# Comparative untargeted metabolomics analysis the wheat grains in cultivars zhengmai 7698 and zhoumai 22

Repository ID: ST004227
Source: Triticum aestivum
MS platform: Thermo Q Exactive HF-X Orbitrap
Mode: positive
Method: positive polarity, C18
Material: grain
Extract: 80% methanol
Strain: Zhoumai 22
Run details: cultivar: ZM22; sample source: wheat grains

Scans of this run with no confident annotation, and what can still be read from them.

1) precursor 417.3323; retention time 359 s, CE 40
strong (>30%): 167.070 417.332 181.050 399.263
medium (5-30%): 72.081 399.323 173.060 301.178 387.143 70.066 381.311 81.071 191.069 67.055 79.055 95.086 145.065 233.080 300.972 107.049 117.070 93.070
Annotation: By mass alone: 81.071 C6H9+, 72.081 C4H10N+, 70.066 C4H8N+. Formula: undetermined. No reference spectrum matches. The spectrum may be mixed.

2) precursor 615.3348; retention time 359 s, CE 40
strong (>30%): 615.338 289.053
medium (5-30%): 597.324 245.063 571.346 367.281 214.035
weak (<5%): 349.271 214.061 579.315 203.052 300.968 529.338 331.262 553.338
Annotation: Precursor loses CO2 to 571.346. Ion C29H52NaO12+, likely [M+Na]+ of C29H52O12; structure open.

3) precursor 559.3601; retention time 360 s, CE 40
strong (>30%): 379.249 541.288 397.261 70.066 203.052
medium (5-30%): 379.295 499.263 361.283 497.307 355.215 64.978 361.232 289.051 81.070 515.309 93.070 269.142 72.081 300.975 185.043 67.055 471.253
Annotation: By mass alone: 93.070 C7H9+, 81.070 C6H9+, 70.066 C4H8N+. Possible markers: 70.066 (proline immonium). Formula: undetermined. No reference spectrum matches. The spectrum may be mixed.

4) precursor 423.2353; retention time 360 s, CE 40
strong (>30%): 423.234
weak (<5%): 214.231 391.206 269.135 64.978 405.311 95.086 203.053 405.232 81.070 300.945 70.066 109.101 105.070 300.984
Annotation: By mass alone: 95.086 C7H11+, 81.070 C6H9+, 70.066 C4H8N+. Formula: undetermined. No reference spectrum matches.

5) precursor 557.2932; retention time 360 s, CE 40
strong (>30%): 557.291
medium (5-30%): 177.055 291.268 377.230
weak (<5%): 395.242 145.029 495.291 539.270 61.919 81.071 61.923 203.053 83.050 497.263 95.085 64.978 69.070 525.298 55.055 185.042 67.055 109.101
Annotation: Precursor loses C6H10O5 to 395.242, C6H12O6 to 377.230. By mass alone: 95.085 C7H11+, 83.050 C5H7O+, 81.071 C6H9+. Formula candidates: C32H45O6S+ (68% of fragment height); C26H46NaO11+ (68% of fragment height). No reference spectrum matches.

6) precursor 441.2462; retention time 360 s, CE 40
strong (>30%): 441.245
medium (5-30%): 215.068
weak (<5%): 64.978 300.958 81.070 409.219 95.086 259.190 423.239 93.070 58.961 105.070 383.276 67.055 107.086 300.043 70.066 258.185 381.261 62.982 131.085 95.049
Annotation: Tentative composition C21H38NaO8+. Another ion of the same compound would help confirm this.

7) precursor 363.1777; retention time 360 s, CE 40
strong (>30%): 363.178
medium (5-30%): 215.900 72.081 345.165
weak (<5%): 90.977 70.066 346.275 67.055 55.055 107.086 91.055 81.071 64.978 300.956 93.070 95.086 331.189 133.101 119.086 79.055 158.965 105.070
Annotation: By mass alone: 72.081 C4H10N+, 70.066 C4H8N+, 67.055 C5H7+. Possible markers: 70.066 (proline immonium). Formula: undetermined. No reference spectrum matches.

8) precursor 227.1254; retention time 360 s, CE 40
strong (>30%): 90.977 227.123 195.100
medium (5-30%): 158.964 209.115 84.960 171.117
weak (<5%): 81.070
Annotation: Precursor loses CH4O to 195.100. Formula: undetermined. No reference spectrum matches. The spectrum may be mixed.

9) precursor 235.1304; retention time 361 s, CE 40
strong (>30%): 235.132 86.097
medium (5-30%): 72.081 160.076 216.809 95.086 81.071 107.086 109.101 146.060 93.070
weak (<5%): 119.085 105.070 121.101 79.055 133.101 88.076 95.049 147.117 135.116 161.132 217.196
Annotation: By mass alone: 95.086 C7H11+, 86.097 C5H12N+, 72.081 C4H10N+. Possible markers: 86.097 (leucine or isoleucine immonium). Formula: undetermined. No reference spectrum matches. The spectrum may be mixed.

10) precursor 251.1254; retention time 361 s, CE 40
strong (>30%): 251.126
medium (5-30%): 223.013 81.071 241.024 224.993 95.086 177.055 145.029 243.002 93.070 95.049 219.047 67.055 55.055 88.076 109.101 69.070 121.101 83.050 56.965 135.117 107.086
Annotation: By mass alone: 95.086 C7H11+, 93.070 C7H9+, 81.071 C6H9+. Formula: undetermined. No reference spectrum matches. The spectrum may be mixed.

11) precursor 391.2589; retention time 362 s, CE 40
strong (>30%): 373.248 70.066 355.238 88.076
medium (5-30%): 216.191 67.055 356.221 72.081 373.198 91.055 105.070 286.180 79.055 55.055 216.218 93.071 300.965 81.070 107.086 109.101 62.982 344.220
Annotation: Precursor loses 2 H2O to 355.238. By mass alone: 88.076 C4H10NO+, 70.066 C4H8N+, 67.055 C5H7+. Possible markers: 70.066 (proline immonium). Formula: undetermined. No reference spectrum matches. The spectrum may be mixed.

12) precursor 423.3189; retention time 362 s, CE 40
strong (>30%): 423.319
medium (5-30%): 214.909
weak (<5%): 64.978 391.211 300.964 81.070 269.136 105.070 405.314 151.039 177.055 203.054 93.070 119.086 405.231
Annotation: Ion formula C22H44N2NaO4+; adduct and structure open. Another ion of the same compound would help confirm this. The spectrum may be mixed.

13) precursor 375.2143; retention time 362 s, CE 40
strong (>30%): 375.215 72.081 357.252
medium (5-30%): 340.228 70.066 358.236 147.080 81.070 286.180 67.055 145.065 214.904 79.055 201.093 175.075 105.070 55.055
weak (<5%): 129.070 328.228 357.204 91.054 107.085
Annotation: By mass alone: 81.070 C6H9+, 72.081 C4H10N+, 70.066 C4H8N+. Possible markers: 70.066 (proline immonium). Formula: undetermined. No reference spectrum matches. The spectrum may be mixed.

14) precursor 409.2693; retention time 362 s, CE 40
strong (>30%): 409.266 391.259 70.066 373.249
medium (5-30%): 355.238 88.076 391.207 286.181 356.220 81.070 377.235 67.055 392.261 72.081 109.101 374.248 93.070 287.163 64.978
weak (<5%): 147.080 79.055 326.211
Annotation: Precursor loses H2O to 391.259, 2 H2O to 373.249, 3 H2O to 355.238. By mass alone: 88.076 C4H10NO+, 81.070 C6H9+, 70.066 C4H8N+. Possible markers: 70.066 (proline immonium). Formula candidates: C22H37N2O5+ (67% of fragment height). The first would be C22H36N2O5 as [M+H]+. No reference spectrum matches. The spectrum may be mixed.

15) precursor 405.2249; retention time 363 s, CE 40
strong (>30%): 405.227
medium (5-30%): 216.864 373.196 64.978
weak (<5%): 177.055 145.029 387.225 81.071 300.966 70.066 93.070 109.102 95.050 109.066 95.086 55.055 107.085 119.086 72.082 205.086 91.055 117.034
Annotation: By mass alone: 93.070 C7H9+, 81.071 C6H9+, 70.066 C4H8N+. Possible markers: 70.066 (proline immonium). Formula: undetermined. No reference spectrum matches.

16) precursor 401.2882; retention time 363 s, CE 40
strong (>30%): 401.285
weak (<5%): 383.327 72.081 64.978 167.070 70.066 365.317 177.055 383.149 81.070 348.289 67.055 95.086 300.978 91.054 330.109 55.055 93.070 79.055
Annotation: By mass alone: 81.070 C6H9+, 72.081 C4H10N+, 70.066 C4H8N+. Possible markers: 70.066 (proline immonium). Formula: undetermined. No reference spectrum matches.

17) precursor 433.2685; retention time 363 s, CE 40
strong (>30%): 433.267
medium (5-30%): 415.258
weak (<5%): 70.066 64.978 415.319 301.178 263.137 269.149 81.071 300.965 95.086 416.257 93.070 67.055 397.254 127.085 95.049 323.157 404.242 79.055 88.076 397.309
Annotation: By mass alone: 95.086 C7H11+, 81.071 C6H9+, 70.066 C4H8N+. Possible markers: 70.066 (proline immonium). Formula: undetermined. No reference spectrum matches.

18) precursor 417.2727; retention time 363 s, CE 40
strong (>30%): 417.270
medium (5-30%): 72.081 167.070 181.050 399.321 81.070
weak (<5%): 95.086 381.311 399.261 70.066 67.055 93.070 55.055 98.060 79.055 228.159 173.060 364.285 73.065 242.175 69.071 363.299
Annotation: By mass alone: 95.086 C7H11+, 81.070 C6H9+, 72.081 C4H10N+. Formula candidates: C22H38N2NaO4+ (85% of fragment height). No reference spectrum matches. The spectrum may be mixed.

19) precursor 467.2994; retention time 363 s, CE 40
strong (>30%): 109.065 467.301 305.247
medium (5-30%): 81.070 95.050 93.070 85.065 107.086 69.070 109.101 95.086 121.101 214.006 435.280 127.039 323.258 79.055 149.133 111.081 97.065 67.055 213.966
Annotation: Precursor loses C6H10O5 to 305.247. By mass alone: 109.065 C7H9O+, 95.050 C6H7O+, 81.070 C6H9+. Formula candidates: C26H43O7+ (88% of fragment height). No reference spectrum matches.

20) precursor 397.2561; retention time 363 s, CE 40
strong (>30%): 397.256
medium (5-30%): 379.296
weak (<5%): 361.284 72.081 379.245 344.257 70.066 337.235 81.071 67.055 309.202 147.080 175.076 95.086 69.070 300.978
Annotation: Precursor loses C2H4O2 to 337.235. By mass alone: 81.071 C6H9+, 72.081 C4H10N+, 70.066 C4H8N+. Possible markers: 70.066 (proline immonium). Formula: undetermined. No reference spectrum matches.

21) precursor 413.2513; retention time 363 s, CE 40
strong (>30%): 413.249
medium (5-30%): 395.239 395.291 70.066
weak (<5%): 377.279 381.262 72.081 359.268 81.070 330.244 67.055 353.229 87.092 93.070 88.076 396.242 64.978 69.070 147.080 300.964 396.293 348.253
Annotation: By mass alone: 81.070 C6H9+, 72.081 C4H10N+, 70.066 C4H8N+. Possible markers: 70.066 (proline immonium). Formula: undetermined. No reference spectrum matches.

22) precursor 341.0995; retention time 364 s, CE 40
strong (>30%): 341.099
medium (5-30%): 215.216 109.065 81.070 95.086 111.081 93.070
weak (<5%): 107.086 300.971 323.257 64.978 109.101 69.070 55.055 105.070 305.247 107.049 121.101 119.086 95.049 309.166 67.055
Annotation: Fragment formulas: 111.081 C7H11O+, 109.065 C7H9O+, 95.086 C7H11+, 81.070 C6H9+. Ion C17H18NaO6+, likely [M+Na]+ of C17H18O6; structure open. The spectrum may be mixed.
